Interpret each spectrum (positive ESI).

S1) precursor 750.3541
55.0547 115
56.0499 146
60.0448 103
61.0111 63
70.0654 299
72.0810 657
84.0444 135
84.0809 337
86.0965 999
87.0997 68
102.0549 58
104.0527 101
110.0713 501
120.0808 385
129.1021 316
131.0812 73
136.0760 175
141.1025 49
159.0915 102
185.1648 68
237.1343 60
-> Small ions: 159.0915 C10H11N2+, 136.0760 C8H10NO+, 131.0812 C5H11N2O2+, 129.1021 C6H13N2O+, 120.0808 C8H10N+, 110.0713 C5H8N3+, 102.0549 C4H8NO2+, 86.0965 C5H12N+, 84.0809 C5H10N+, 84.0444 C4H6NO+, 72.0810 C4H10N+, 70.0654 C4H8N+, 60.0448 C2H6NO+, 56.0499 C3H6N+, 55.0547 C4H7+. Often a marker: 136.0760 (tyrosine immonium), 120.0808 (phenylalanine immonium), 110.0713 (histidine immonium); isomers are possible. Formula: undetermined. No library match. tR 278 s.

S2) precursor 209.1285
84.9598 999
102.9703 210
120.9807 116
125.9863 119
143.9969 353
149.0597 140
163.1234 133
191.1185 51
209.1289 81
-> Tentative composition C11H17N2O2+. May be an in-source fragment. Much of the strong signal is not assigned to this ion. tR 183 s.

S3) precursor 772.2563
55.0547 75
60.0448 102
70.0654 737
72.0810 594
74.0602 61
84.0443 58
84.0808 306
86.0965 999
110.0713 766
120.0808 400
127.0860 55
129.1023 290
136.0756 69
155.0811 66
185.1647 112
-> Small ions: 155.0811 C7H11N2O2+, 136.0756 C8H10NO+, 129.1023 C6H13N2O+, 120.0808 C8H10N+, 110.0713 C5H8N3+, 86.0965 C5H12N+, 84.0808 C5H10N+, 84.0443 C4H6NO+, 74.0602 C3H8NO+, 72.0810 C4H10N+, 70.0654 C4H8N+, 60.0448 C2H6NO+, 55.0547 C4H7+. Often a marker: 120.0808 (phenylalanine immonium), 110.0713 (histidine immonium), 86.0965 (leucine or isoleucine immonium); isomers are possible. Formula: undetermined. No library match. tR 264 s.

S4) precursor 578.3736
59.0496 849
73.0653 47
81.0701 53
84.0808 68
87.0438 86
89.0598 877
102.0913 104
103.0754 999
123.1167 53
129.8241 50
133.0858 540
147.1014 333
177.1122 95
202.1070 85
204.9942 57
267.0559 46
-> Likely COCCOCCOCCOCCOCCOCCOCCOCCOCCOCCOCCOCCO (C25H52O13, [M+NH4]+). Class: Organooxygen compounds. Estimated probability 0.72. tR 194 s.
Chance of each structure for C25H52O13 [M+NH4]+: COCCOCCOCCOCCOCCOCCOCCOCCOCCOCCOCCOCCO: 72%; not listed: 28%
Fragment ions: m/z 59.0496 C3H7O+; m/z 73.0653 C4H9O+; m/z 81.0701 C6H9+; m/z 87.0438 C4H7O2+; m/z 89.0598 C4H9O2+; m/z 103.0754 C5H11O2+ (piece *CCOCCOC); m/z 123.1167 C9H15+; m/z 133.0858 C6H13O3+; m/z 147.1014 C7H15O3+ (piece *CCOCCOCCOC); m/z 177.1122 C8H17O4+; m/z 202.1070 C9H16NO4+

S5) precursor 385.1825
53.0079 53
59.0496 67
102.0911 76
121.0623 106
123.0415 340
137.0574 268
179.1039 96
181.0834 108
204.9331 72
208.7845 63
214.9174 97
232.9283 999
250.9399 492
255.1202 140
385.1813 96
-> Small ions: 102.0911 C5H12NO+, 59.0496 C3H7O+. Formula: undetermined. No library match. tR 265 s.

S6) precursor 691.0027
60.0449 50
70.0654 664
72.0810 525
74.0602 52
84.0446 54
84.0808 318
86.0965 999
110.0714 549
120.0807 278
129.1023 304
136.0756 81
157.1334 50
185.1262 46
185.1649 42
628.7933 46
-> Small ions: 136.0756 C8H10NO+, 129.1023 C6H13N2O+, 120.0807 C8H10N+, 110.0714 C5H8N3+, 86.0965 C5H12N+, 84.0808 C5H10N+, 84.0446 C4H6NO+, 74.0602 C3H8NO+, 72.0810 C4H10N+, 70.0654 C4H8N+, 60.0449 C2H6NO+. Often a marker: 120.0807 (phenylalanine immonium), 110.0714 (histidine immonium), 86.0965 (leucine or isoleucine immonium); isomers are possible. Formula: undetermined. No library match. tR 275 s.

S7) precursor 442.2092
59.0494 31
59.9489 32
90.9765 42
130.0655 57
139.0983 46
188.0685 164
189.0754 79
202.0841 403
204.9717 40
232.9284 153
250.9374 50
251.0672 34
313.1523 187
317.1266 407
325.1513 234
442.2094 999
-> Tentative composition C25H29N3NaO3+. A better scan would help confirm this. Estimated probability 0.83. tR 289 s.
Fragment ions: m/z 59.0494 C3H7O+; m/z 130.0655 C9H8N+; m/z 188.0685 C9H11NNaO2+; m/z 189.0754 C9H12NNaO2+•; m/z 202.0841 C10H13NNaO2+; m/z 251.0672 C14H12NaO3+ (loss of C11H17N3); m/z 313.1523 C16H22N2NaO3+ (loss of C9H7N); m/z 317.1266 C18H18N2NaO2+ (loss of C7H11NO); m/z 325.1513 C17H22N2NaO3+ (loss of C8H7N); m/z 442.2094 C25H29N3NaO3+ precursor

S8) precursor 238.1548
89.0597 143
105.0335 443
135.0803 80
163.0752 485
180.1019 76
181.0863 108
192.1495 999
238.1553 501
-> Ion C12H20N3O2+, likely [M+H]+ of C12H19N3O2; structure open. Class: Carboxylic acids and derivatives. Estimated probability 0.81. tR 256 s.
Fragment ions: m/z 105.0335 C7H5O+ (loss of C5H15N3O); m/z 135.0803 C9H11O+ (loss of C3H9N3O); m/z 163.0752 C10H11O2+ (loss of C2H9N3); m/z 180.1019 C10H14NO2+ (loss of C2H6N2); m/z 192.1495 C11H18N3+ (loss of CH2O2); m/z 238.1553 C12H20N3O2+ precursor

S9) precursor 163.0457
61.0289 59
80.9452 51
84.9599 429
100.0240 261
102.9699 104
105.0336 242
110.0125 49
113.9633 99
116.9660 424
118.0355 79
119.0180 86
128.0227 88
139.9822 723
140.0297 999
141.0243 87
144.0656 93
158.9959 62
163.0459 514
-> Formula: undetermined. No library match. tR 339 s.

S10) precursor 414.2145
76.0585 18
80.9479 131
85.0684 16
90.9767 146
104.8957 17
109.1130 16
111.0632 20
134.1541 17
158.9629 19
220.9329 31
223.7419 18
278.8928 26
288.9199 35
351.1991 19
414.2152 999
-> Tentative composition C21H33KN3O3+. This ion alone may not settle the call. tR 321 s.

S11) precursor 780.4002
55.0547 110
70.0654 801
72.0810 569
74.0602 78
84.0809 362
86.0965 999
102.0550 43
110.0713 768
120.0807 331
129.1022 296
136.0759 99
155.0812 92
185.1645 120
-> Small ions: 155.0812 C7H11N2O2+, 136.0759 C8H10NO+, 129.1022 C6H13N2O+, 120.0807 C8H10N+, 110.0713 C5H8N3+, 86.0965 C5H12N+, 84.0809 C5H10N+, 74.0602 C3H8NO+, 72.0810 C4H10N+, 70.0654 C4H8N+, 55.0547 C4H7+. Often a marker: 120.0807 (phenylalanine immonium), 110.0713 (histidine immonium), 86.0965 (leucine or isoleucine immonium); isomers are possible. Formula: undetermined. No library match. tR 261 s.

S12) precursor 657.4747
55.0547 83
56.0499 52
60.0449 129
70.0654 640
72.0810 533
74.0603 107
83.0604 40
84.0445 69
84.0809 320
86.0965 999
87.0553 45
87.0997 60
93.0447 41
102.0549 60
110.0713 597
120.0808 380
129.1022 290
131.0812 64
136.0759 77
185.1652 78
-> Small ions: 136.0759 C8H10NO+, 131.0812 C5H11N2O2+, 129.1022 C6H13N2O+, 120.0808 C8H10N+, 110.0713 C5H8N3+, 102.0549 C4H8NO2+, 86.0965 C5H12N+, 84.0809 C5H10N+, 84.0445 C4H6NO+, 74.0603 C3H8NO+, 72.0810 C4H10N+, 70.0654 C4H8N+, 60.0449 C2H6NO+, 56.0499 C3H6N+, 55.0547 C4H7+. Often a marker: 120.0808 (phenylalanine immonium), 110.0713 (histidine immonium), 86.0965 (leucine or isoleucine immonium); isomers are possible. Formula: undetermined. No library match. tR 261 s.

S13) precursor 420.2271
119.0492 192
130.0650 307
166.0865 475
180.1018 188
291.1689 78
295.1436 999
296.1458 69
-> Tentative composition C25H30N3O3+. Estimated probability 0.61. tR 290 s.
Fragment ions: m/z 119.0492 C8H7O+; m/z 130.0650 C9H8N+; m/z 166.0865 C9H12NO2+; m/z 180.1018 C10H14NO2+; m/z 295.1436 C18H19N2O2+ (loss of C7H11NO)

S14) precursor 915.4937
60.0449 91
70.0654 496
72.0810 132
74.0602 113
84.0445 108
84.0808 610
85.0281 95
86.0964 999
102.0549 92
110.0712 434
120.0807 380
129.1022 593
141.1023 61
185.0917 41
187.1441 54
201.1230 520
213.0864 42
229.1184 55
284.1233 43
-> Small ions: 141.1023 C7H13N2O+, 129.1022 C6H13N2O+, 120.0807 C8H10N+, 110.0712 C5H8N3+, 102.0549 C4H8NO2+, 86.0964 C5H12N+, 85.0281 C4H5O2+, 84.0808 C5H10N+, 84.0445 C4H6NO+, 74.0602 C3H8NO+, 72.0810 C4H10N+, 70.0654 C4H8N+. Often a marker: 120.0807 (phenylalanine immonium), 110.0712 (histidine immonium), 86.0964 (leucine or isoleucine immonium); isomers are possible. Formula: undetermined. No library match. tR 260 s.

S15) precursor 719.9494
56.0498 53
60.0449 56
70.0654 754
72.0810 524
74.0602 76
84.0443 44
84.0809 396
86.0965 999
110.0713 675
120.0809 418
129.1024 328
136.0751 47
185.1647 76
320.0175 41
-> Small ions: 129.1024 C6H13N2O+, 120.0809 C8H10N+, 110.0713 C5H8N3+, 86.0965 C5H12N+, 84.0809 C5H10N+, 74.0602 C3H8NO+, 72.0810 C4H10N+, 70.0654 C4H8N+, 56.0498 C3H6N+. Often a marker: 120.0809 (phenylalanine immonium), 110.0713 (histidine immonium), 86.0965 (leucine or isoleucine immonium); isomers are possible. Formula: undetermined. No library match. tR 273 s.

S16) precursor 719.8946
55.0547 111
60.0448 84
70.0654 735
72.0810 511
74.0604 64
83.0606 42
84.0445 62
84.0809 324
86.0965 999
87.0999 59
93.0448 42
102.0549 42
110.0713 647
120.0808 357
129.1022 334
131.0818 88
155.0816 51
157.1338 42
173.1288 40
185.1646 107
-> Small ions: 155.0816 C7H11N2O2+, 131.0818 C5H11N2O2+, 129.1022 C6H13N2O+, 120.0808 C8H10N+, 110.0713 C5H8N3+, 86.0965 C5H12N+, 84.0809 C5H10N+, 84.0445 C4H6NO+, 74.0604 C3H8NO+, 72.0810 C4H10N+, 70.0654 C4H8N+, 60.0448 C2H6NO+, 55.0547 C4H7+. Often a marker: 120.0808 (phenylalanine immonium), 110.0713 (histidine immonium), 86.0965 (leucine or isoleucine immonium); isomers are possible. Formula: undetermined. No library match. tR 267 s.
